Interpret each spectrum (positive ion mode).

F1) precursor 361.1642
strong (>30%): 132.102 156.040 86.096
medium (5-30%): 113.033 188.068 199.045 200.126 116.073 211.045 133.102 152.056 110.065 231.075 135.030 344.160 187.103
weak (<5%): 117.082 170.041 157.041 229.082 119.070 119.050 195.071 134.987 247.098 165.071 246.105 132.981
Low-mass fragments fit 135.030 C5H3N4O+, 132.102 C6H14NO2+. RT 0.4 min.

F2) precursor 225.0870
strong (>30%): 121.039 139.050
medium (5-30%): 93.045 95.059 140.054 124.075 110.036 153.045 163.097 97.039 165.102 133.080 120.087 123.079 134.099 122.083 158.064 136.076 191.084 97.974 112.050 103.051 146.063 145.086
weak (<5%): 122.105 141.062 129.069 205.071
Ion C10H13N2O4+, likely [M+H]+ of C10H12N2O4; structure open. RT 0.4 min.
Assigned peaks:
  139.050 C6H7N2O2+ (loss of C4H6O2)
  136.076 C8H10NO+ (loss of C2H3NO3)
  124.075 C7H10NO+
  121.039 C6H5N2O+
  110.036 C6H6O2+•
  97.039 C4H5N2O+
  95.059 C5H7N2+
  93.045 C5H5N2+

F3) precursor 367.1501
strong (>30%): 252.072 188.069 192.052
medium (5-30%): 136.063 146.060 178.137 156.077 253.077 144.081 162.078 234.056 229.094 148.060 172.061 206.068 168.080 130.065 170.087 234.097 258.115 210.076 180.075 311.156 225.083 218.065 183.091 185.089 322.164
The ion is C17H23N2O7+. RT 0.7 min.
Assigned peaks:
  234.097 C9H16NO6+
  229.094 C10H15NO5+•
  218.065 C8H12NO6+
  210.076 C10H12NO4+
  206.068 C10H10N2O3+•
  192.052 C9H8N2O3+•
  183.091 C12H11N2+
  172.061 C7H10NO4+
  168.080 C12H10N+
  162.078 C9H10N2O+•
  148.060 C5H10NO4+
  146.060 C9H8NO+
  144.081 C10H10N+
  136.063 C7H8N2O+•
  130.065 C9H8N+

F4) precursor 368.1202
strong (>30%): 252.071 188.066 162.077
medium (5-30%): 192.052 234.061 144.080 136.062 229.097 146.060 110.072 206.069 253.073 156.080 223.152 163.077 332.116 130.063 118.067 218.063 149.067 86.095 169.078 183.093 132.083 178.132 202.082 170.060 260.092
Ion C14H18N5O7+, likely [M+H]+ of C14H17N5O7; structure open. RT 0.8 min.
Structure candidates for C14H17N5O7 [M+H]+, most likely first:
  O=C(O)CC(Nc1ncnc2c1ncn2C1CC(O)C(CO)O1)C(=O)O (in silico): 0.23
  other: 0.77
Assigned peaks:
  229.097 C13H13N2O2+
  206.069 C10H10N2O3+•
  202.082 C7H12N3O4+
  192.052 C9H8N2O3+•
  188.066 C6H10N3O4+
  170.060 C11H8NO+
  162.077 C7H8N5+
  156.080 C11H10N+
  146.060 C9H8NO+
  144.080 C10H10N+
  136.062 C5H6N5+
  86.095 C5H12N+

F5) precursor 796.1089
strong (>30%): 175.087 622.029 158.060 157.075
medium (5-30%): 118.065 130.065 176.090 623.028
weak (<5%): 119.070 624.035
Low-mass fragments fit 130.065 C9H8N+, 118.065 C8H8N+. RT 0.8 min.

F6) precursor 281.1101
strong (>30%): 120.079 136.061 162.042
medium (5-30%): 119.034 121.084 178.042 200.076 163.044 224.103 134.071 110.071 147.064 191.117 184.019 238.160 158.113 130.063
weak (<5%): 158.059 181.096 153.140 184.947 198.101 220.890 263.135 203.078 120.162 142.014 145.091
Low-mass fragments fit 134.071 C7H8N3+, 119.034 C4H7O4+, 110.071 C5H8N3+. RT 0.9 min.

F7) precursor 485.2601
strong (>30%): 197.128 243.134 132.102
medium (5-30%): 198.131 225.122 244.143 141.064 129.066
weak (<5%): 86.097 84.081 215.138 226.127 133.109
Tentative composition C22H37N4O8+. RT 2.4 min.
Assigned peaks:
  243.134 C11H19N2O4+
  197.128 C10H17N2O2+
  132.102 C6H14NO2+
  129.066 C5H9N2O2+
  86.097 C5H12N+

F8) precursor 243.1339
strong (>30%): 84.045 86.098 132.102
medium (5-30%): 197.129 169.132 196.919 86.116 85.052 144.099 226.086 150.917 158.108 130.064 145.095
The ion is C11H19N2O4+. This scan alone may not settle the call. RT 2.4 min.
Structure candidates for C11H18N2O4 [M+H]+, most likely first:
  Pyroglutamylleucine, CC(C)CC(NC(=O)C1CCC(=O)N1)C(=O)O: 0.20
  PyroglutamylIsoleucine, CCC(C)C(NC(=O)C1CCC(=O)N1)C(=O)O: 0.06
  other: 0.74
Assigned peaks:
  197.129 C10H17N2O2+ (loss of CH2O2)
  132.102 C6H14NO2+
  84.045 C4H6NO+

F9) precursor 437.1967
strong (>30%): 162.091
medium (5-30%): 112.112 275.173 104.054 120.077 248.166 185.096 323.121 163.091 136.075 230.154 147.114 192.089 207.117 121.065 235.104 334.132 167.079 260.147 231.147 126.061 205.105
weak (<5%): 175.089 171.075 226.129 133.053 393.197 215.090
Low-mass fragments fit 121.065 C8H9O+, 112.112 C7H14N+. RT 2.5 min.

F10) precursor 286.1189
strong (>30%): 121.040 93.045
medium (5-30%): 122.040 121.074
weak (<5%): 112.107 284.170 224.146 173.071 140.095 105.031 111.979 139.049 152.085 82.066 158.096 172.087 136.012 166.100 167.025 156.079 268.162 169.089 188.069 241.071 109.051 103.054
Ion C15H16N3O3+, likely [M+H]+ of C15H15N3O3; structure open. This scan alone may not settle the call. RT 2.7 min.
Assigned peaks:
  173.071 C10H9N2O+
  172.087 C10H10N3+
  158.096 C11H12N+
  139.049 C6H7N2O2+
  121.040 C6H5N2O+
  93.045 C5H5N2+
  82.066 C5H8N+

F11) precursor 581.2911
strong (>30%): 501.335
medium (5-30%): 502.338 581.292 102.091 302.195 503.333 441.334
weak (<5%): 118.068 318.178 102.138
Precursor loses SO3 to 501.335. Low-mass fragments fit 102.091 C5H12NO+. RT 2.7 min.

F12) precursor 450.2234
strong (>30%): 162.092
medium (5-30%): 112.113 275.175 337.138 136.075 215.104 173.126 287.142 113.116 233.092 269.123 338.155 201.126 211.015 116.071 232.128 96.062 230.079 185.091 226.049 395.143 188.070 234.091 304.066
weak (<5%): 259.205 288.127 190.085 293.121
Low-mass fragments fit 136.075 C8H10NO+, 116.071 C5H10NO2+. RT 2.7 min.

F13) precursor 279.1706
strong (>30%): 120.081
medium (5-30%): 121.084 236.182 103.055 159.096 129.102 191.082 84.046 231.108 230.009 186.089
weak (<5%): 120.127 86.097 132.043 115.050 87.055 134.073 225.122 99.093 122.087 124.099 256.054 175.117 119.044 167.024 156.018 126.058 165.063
[M+H]+ of C15H22N2O3; a weak lead is Phenylalanylisoleucine, CCC(C)C(NC(=O)C(N)Cc1ccccc1)C(=O)O or something close to it. RT 2.8 min.
Assigned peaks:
  129.102 C6H13N2O+
  120.081 C8H10N+

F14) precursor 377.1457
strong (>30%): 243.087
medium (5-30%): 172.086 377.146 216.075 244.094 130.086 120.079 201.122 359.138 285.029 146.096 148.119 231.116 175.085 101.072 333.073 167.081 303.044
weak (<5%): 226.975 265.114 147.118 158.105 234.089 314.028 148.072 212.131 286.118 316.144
[M+H]+ of C17H20N4O6; best candidate, uncertain: Riboflavin, Cc1cc2nc3c(=O)[nH]c(=O)nc-3n(CC(O)C(O)C(O)CO)c2cc1C. RT 2.8 min.
Structure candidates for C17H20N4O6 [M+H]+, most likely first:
  Riboflavin, Cc1cc2nc3c(=O)[nH]c(=O)nc-3n(CC(O)C(O)C(O)CO)c2cc1C: 0.58
  Cc1ccc2c(nc3c(=O)[nH]c(=O)nc-3n2CC(O)C(O)C(O)CO)c1C: 0.07
  other: 0.35
Assigned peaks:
  377.146 C17H21N4O6+ (precursor)
  286.118 C15H16N3O3+ (loss of C2H5NO3)
  243.087 C12H11N4O2+
  172.086 C10H10N3+
  167.081 C8H11N2O2+
  148.072 C4H10N3O3+
  146.096 C10H12N+
  130.086 C6H12NO2+

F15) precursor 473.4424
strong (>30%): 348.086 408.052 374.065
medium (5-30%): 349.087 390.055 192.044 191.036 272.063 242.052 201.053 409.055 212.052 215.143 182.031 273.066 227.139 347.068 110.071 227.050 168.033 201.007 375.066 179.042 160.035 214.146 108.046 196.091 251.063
Low-mass fragments fit 110.071 C5H8N3+. RT 3.1 min.

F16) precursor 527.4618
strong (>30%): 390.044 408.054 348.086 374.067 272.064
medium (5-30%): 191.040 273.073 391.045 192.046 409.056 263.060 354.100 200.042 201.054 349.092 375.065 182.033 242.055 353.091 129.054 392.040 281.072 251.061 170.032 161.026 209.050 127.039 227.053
Low-mass fragments fit 129.054 C6H9O3+, 127.039 C6H7O3+. RT 3.2 min.

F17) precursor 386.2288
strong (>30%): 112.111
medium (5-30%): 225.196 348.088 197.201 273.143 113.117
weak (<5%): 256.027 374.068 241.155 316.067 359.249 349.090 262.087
Tentative composition C18H32N3O6+. This scan alone may not settle the call. RT 3.2 min.
Assigned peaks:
  225.196 C13H25N2O+
  197.201 C12H25N2+
  112.111 C7H14N+

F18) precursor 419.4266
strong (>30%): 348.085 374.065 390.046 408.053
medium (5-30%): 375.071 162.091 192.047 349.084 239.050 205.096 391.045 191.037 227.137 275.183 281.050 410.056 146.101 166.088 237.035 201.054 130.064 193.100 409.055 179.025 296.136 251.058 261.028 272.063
Low-mass fragments fit 130.064 C9H8N+. RT 3.3 min.

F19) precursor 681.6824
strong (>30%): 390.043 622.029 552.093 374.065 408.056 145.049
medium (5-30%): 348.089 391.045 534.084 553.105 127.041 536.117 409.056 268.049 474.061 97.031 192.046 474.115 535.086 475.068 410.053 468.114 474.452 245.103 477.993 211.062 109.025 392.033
Low-mass fragments fit 145.049 C6H9O4+. RT 3.3 min.

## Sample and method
Species: Mus musculus
Acquired on: impact
Material: caecum tissue
Method: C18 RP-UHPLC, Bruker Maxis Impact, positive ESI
Health: healthy
Extract: methanol-water (1:1)
Study: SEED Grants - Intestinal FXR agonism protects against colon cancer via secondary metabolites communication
